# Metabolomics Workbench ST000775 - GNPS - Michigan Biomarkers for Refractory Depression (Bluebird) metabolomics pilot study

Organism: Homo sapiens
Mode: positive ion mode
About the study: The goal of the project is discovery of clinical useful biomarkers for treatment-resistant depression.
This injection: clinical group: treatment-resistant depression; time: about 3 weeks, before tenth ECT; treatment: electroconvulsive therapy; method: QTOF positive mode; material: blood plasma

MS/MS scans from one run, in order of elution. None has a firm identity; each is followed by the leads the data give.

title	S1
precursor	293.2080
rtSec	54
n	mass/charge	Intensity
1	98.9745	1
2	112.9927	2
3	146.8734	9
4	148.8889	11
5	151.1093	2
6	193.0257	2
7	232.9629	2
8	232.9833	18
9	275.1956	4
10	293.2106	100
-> The ion is C16H30NaO3+. Another ion of the same compound would help confirm this.

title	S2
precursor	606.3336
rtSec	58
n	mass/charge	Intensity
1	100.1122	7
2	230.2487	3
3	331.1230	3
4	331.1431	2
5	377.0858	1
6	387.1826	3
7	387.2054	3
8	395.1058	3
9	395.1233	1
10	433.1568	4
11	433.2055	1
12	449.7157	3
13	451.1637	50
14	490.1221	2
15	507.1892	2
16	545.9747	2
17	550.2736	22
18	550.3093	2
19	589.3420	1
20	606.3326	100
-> Losses from the precursor: C4H8 to 550.2736. By mass alone: 100.1122 C6H14N+.

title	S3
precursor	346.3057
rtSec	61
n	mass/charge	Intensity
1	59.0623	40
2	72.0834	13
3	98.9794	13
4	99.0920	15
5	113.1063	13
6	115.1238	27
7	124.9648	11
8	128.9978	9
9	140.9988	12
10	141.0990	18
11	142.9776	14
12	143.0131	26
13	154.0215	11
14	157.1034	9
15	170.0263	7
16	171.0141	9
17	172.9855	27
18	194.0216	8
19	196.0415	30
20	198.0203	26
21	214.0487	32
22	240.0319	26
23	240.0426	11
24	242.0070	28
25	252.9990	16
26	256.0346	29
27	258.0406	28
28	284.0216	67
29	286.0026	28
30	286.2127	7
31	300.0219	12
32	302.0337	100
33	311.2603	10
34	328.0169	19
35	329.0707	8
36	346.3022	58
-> By mass alone: 115.1238 C6H15N2+, 99.0920 C5H11N2+.

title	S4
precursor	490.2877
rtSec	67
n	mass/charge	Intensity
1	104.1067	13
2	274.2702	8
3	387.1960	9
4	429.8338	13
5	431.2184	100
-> Losses from the precursor: C3H9N to 431.2184. By mass alone: 104.1067 C5H14NO+.

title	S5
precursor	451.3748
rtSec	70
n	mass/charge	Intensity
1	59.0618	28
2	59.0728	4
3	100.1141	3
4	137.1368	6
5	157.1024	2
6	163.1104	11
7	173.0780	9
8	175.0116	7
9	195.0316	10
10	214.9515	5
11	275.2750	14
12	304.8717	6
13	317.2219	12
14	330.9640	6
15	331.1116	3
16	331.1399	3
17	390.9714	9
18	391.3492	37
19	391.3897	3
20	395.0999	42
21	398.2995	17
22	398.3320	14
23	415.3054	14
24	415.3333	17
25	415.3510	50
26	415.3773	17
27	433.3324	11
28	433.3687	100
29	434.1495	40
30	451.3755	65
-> Losses from the precursor: H2O to 433.3687. By mass alone: 59.0618 C2H7N2+.

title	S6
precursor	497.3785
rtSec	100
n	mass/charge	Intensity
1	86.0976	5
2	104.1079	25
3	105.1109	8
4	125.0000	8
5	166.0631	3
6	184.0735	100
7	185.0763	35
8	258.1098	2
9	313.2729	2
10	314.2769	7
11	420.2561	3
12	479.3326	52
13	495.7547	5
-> By mass alone: 104.1079 C5H14NO+, 86.0976 C5H12N+.

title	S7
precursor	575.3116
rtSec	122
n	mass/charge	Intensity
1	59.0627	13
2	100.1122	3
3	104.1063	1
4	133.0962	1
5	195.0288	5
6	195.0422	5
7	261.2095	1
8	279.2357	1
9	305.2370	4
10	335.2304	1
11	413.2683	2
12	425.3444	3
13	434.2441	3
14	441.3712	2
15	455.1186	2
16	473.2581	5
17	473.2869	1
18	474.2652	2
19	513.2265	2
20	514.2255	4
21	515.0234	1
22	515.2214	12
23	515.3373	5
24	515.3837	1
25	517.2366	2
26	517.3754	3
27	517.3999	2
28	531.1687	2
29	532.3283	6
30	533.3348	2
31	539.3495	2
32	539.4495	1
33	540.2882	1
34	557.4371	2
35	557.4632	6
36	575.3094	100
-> By mass alone: 104.1063 C5H14NO+, 100.1122 C6H14N+.

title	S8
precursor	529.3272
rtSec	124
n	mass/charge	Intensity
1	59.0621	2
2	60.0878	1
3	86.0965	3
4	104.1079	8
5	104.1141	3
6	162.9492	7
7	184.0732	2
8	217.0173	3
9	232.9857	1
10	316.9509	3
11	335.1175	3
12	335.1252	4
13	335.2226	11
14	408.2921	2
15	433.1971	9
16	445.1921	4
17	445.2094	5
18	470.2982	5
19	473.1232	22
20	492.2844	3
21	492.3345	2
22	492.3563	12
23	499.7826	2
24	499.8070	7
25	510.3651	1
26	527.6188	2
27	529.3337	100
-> By mass alone: 104.1079 C5H14NO+, 86.0965 C5H12N+.

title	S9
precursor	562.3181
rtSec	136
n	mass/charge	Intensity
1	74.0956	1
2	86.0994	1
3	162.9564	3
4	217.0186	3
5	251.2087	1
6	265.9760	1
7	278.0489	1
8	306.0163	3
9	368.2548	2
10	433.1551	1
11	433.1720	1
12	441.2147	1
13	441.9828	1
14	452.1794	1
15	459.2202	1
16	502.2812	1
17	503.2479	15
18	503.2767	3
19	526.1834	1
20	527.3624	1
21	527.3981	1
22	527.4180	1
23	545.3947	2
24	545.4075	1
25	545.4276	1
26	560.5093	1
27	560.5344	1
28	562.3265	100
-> Losses from the precursor: C3H9N to 503.2479. By mass alone: 74.0956 C4H12N+.

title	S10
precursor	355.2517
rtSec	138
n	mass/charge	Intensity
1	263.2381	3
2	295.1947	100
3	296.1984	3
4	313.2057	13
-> Losses from the precursor: C3H6 to 313.2057. Ranked ion formulas (unconfirmed): C18H35N4OS+ 0.09.

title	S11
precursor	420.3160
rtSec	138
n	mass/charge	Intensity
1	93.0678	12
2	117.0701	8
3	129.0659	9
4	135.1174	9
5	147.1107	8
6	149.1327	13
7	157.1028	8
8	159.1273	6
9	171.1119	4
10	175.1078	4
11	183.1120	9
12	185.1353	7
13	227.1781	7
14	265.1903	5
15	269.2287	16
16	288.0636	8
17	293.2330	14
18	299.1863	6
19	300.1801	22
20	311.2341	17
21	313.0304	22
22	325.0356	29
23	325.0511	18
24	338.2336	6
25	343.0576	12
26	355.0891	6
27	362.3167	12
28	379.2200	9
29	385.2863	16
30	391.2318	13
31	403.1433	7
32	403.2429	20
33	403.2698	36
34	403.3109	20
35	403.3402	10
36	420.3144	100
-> By mass alone: 157.1028 C12H13+, 149.1327 C11H17+, 135.1174 C10H15+, 129.0659 C5H9N2O2+, 117.0701 C9H9+.

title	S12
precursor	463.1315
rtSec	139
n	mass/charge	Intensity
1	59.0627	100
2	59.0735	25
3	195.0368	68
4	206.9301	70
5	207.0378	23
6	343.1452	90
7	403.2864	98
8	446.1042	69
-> Reads as siloxane background ion. A better scan would help confirm this. Confidence 0.81.

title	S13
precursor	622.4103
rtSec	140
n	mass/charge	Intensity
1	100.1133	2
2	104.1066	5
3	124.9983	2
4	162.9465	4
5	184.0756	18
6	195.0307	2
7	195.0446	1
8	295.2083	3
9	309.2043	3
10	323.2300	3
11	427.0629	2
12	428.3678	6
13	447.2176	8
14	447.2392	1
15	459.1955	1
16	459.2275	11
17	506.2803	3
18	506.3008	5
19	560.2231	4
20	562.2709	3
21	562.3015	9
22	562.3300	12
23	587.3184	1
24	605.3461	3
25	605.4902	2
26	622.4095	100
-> By mass alone: 104.1066 C5H14NO+, 100.1133 C6H14N+.

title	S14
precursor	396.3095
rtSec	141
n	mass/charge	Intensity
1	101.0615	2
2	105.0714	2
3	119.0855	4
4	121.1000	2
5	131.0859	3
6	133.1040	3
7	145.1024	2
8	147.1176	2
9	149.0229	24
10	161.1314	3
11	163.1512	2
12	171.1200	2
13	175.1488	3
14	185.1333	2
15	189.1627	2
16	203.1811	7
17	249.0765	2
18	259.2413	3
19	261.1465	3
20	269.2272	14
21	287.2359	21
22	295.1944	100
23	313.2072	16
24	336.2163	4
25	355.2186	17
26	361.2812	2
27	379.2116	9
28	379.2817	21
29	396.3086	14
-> Best ion formula, uncertain: C23H42NO4+. Much of the strong signal is not assigned to this ion.

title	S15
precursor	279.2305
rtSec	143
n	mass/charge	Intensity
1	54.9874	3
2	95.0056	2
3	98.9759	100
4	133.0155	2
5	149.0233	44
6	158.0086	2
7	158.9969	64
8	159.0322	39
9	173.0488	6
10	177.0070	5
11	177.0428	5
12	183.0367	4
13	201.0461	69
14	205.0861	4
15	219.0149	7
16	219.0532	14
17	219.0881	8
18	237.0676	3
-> Best ion formula, uncertain: C16H32NaO2+. Another ion of the same compound would help confirm this. Much of the strong signal is not assigned to this ion.

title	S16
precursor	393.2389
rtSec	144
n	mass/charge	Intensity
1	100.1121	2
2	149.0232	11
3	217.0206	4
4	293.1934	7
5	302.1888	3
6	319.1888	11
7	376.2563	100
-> The ion is C21H38KO4+. Another ion of the same compound would help confirm this. Much of the strong signal is not assigned to this ion.
